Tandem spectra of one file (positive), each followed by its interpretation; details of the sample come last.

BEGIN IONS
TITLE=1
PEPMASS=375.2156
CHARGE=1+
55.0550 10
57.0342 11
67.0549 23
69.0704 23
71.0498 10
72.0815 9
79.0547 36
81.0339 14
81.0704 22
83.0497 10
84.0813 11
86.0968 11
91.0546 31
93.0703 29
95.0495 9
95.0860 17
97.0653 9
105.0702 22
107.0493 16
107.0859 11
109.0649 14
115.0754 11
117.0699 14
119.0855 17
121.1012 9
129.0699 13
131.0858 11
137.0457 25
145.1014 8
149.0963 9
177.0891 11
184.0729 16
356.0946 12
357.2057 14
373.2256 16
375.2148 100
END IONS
Losses from the precursor: H2O to 357.2057. By mass alone: 149.0963 C10H13O+, 145.1014 C11H13+, 131.0858 C10H11+, 129.0699 C10H9+, 121.1012 C9H13+, 119.0855 C9H11+, 117.0699 C9H9+, 115.0754 C6H11O2+, 109.0649 C7H9O+, 107.0859 C8H11+, 107.0493 C7H7O+, 105.0702 C8H9+, 97.0653 C6H9O+, 95.0860 C7H11+, 95.0495 C6H7O+, 93.0703 C7H9+, 91.0546 C7H7+, 86.0968 C5H12N+, 84.0813 C5H10N+, 83.0497 C5H7O+, 81.0704 C6H9+, 81.0339 C5H5O+, 79.0547 C6H7+, 72.0815 C4H10N+, 71.0498 C4H7O+, 69.0704 C5H9+, 67.0549 C5H7+, 57.0342 C3H5O+, 55.0550 C4H7+. Observed at 155 s.

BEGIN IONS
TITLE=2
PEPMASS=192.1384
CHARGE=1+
56.9656 7
57.0706 8 C4H9+
58.0658 9 C3H8N+
59.0498 7 C3H7O+
67.0548 13 C5H7+
69.0704 6 C5H9+
72.0450 6 C3H6NO+
79.0547 12 C6H7+
80.9455 8
81.0341 7 C5H5O+
81.0704 19 C6H9+
83.0496 6 C5H7O+
91.0546 22 C7H7+
93.0702 14 C7H9+
95.0496 7 C6H7O+
95.0858 14 C7H11+
105.0702 18 C8H9+
107.0493 8 C7H7O+
107.0858 10 C8H11+
109.0651 11 C7H9O+
109.1015 8 C8H13+
116.9664 8
119.0493 100 C8H7O+
119.0857 15 C9H11+
120.0526 9
121.1012 6 C9H13+
131.0854 9 C10H11+
133.0650 8 C9H9O+
133.1013 16 C10H13+
135.0441 31
135.1167 9 C10H15+
139.9821 12
147.1168 8 C11H15+
167.9769 20
175.1478 14
192.1381 68 C12H18NO+ precursor
END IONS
Tentative composition C12H18NO+. Confidence 0.84. Observed at 156 s.

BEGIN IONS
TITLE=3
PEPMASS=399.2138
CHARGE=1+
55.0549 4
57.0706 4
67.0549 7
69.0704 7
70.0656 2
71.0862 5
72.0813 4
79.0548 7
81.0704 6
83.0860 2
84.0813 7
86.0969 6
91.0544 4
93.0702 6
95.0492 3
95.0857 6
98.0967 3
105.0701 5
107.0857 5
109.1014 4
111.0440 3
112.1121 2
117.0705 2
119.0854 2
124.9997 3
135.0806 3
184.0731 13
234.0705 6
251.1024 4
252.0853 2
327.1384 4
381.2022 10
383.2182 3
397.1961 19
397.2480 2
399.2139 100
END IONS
By mass alone: 135.0806 C9H11O+, 119.0854 C9H11+, 117.0705 C9H9+, 112.1121 C7H14N+, 111.0440 C6H7O2+, 109.1014 C8H13+, 107.0857 C8H11+, 105.0701 C8H9+, 98.0967 C6H12N+, 95.0857 C7H11+, 95.0492 C6H7O+, 93.0702 C7H9+, 91.0544 C7H7+, 86.0969 C5H12N+, 84.0813 C5H10N+, 83.0860 C6H11+, 81.0704 C6H9+, 79.0548 C6H7+, 72.0813 C4H10N+, 71.0862 C5H11+, 70.0656 C4H8N+, 69.0704 C5H9+, 67.0549 C5H7+, 57.0706 C4H9+, 55.0549 C4H7+. Observed at 156 s.

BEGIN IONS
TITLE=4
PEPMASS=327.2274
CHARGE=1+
55.0550 3
57.0706 12 C4H9+
67.0549 5 C5H7+
69.0704 2
71.0861 11 C5H11+
72.0814 2
79.0548 5 C6H7+
81.0704 20 C6H9+
86.0969 3
91.0546 4
93.0702 4
95.0495 2
95.0860 6 C7H11+
104.1077 2
105.0701 2
109.0650 8 C7H9O+
152.0705 70 C8H10NO2+
153.0740 6
180.0654 100
181.0688 9
184.0732 5
198.0760 8 C9H12NO4+
310.2009 9 C17H28NO4+
311.2044 2
END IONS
Ion C17H31N2O4+, likely [M+NH4]+ of C17H27NO4; structure open. Confidence 0.83. Observed at 158 s.

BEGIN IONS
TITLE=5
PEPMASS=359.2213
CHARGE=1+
55.0185 5 C3H3O+
55.0549 5 C4H7+
67.0548 13 C5H7+
69.0704 6 C5H9+
79.0548 17 C6H7+
81.0704 18 C6H9+
83.0495 6 C5H7O+
85.0289 12 C4H5O2+
86.0971 5
91.0546 20 C7H7+
93.0702 13 C7H9+
95.0860 12 C7H11+
105.0702 17 C8H9+
107.0493 6 C7H7O+
107.0856 8 C8H11+
109.0653 6 C7H9O+
117.0700 13 C9H9+
119.0856 10 C9H11+
129.0699 10 C10H9+
131.0854 15 C10H11+
133.1012 8 C10H13+
135.0801 5 C9H11O+
143.0856 7 C11H11+
145.1012 8 C11H13+
147.1167 6 C11H15+
155.0855 6 C12H11+
157.1012 6 C12H13+
169.1010 5 C13H13+
177.0882 100
178.0919 6
184.0731 8
207.0988 41
283.1504 10
341.2083 7
357.2047 7
359.2217 11 C22H31O4+ precursor
END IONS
Ion formula C22H31O4+; adduct and structure open. Confidence 0.98. Observed at 157 s.

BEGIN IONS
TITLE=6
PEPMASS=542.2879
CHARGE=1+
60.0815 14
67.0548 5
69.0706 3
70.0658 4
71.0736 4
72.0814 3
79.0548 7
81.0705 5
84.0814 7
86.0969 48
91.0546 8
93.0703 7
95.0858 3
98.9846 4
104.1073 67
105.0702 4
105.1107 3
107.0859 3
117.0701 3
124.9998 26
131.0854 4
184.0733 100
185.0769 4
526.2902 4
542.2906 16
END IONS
Candidate ion formulas, none certain: C27H45NO8P+ (91% of fragment height). Top candidate: [M+H]+ of C27H44NO8P. Assuming C27H45NO8P+: fragment formulas: 184.0733 C5H15NO4P+, 124.9998 C2H6O4P+, 104.1073 C5H14NO+, 93.0703 C7H9+, 91.0546 C7H7+, 86.0969 C5H12N+, 84.0814 C5H10N+, 81.0705 C6H9+, 79.0548 C6H7+, 70.0658 C4H8N+, 67.0548 C5H7+, 60.0815 C3H10N+. Observed at 156 s.

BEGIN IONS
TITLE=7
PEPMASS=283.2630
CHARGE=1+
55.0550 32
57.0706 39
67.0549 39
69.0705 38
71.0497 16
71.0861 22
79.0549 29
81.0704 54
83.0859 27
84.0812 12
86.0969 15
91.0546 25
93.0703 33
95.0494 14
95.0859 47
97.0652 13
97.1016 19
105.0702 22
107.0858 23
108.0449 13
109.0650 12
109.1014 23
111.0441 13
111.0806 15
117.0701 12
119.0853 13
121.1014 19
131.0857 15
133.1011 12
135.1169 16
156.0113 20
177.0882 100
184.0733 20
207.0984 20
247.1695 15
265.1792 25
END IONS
By mass alone: 111.0806 C7H11O+, 109.1014 C8H13+, 97.1016 C7H13+, 97.0652 C6H9O+, 95.0859 C7H11+, 83.0859 C6H11+, 81.0704 C6H9+, 79.0549 C6H7+, 71.0861 C5H11+, 71.0497 C4H7O+, 69.0705 C5H9+, 67.0549 C5H7+, 57.0706 C4H9+, 55.0550 C4H7+. Observed at 157 s.

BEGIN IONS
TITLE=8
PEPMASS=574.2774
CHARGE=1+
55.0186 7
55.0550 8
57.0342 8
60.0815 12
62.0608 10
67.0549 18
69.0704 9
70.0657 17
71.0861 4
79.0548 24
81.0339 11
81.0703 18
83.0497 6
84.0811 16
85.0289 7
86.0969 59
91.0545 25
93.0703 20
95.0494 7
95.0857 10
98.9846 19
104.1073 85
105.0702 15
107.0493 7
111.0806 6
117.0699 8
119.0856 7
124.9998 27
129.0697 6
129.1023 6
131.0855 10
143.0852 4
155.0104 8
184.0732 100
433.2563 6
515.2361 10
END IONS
By mass alone: 131.0855 C10H11+, 129.1023 C6H13N2O+, 129.0697 C10H9+, 119.0856 C9H11+, 117.0699 C9H9+, 111.0806 C7H11O+, 107.0493 C7H7O+, 105.0702 C8H9+, 104.1073 C5H14NO+, 95.0857 C7H11+, 95.0494 C6H7O+, 93.0703 C7H9+, 91.0545 C7H7+, 86.0969 C5H12N+, 85.0289 C4H5O2+, 84.0811 C5H10N+, 83.0497 C5H7O+, 81.0703 C6H9+, 81.0339 C5H5O+, 79.0548 C6H7+, 70.0657 C4H8N+, 69.0704 C5H9+, 67.0549 C5H7+, 62.0608 C2H8NO+, 60.0815 C3H10N+, 57.0342 C3H5O+, 55.0550 C4H7+, 55.0186 C3H3O+. Observed at 157 s.

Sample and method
Sample origin: Mus musculus
Instrument: Q Exactive
Sample: extract: methanol-water (1:1); latitude and longitude as deposited: 35.19 N, 97.44 W; method: C8 column, positive mode, Q Exactive; material: heart slices
Study: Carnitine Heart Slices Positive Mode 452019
